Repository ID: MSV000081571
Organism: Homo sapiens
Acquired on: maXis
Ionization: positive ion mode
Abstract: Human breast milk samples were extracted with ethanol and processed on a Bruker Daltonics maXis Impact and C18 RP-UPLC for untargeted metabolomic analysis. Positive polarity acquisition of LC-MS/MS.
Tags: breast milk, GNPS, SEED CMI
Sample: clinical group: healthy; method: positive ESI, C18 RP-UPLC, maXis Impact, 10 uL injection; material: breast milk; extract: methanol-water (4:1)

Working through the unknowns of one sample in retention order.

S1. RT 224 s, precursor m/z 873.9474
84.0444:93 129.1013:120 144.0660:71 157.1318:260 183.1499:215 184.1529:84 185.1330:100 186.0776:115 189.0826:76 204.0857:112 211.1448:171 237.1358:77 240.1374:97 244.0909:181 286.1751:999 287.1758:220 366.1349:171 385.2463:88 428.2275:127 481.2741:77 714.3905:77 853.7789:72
Fragments with one fitting formula: 144.0660 C6H10NO3+, 84.0444 C4H6NO+.

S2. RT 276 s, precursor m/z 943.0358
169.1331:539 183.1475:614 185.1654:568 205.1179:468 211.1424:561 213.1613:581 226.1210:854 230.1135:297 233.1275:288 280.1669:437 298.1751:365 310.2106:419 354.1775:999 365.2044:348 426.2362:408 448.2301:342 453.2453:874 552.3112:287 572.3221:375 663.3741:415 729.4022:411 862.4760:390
Unknown.

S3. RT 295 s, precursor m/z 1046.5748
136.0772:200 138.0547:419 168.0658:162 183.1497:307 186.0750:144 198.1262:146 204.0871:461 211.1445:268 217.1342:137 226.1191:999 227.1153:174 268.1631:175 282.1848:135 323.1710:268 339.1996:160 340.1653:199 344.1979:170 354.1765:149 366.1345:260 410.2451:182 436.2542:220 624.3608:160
No confident match or formula.

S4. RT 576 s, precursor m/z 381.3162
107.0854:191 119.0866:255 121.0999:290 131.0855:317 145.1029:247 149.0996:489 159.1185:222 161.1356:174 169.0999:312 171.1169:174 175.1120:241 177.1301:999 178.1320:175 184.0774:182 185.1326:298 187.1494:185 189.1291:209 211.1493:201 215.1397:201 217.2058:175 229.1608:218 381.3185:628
Fragments with one fitting formula: 171.1169 C13H15+, 131.0855 C10H11+, 119.0866 C9H11+, 107.0854 C8H11+.
